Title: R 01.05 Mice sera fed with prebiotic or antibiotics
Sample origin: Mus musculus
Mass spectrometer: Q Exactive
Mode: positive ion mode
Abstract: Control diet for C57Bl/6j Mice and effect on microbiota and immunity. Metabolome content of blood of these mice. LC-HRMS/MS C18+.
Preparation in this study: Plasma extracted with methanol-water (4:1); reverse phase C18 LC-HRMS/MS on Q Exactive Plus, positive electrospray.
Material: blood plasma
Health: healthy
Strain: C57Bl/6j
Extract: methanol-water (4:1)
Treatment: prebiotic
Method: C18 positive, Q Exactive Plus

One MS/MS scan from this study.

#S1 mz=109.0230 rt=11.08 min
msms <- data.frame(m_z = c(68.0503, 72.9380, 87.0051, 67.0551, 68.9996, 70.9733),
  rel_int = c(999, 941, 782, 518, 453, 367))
Reads as inorganic or metal-containing ion. This scan alone may not settle the call.
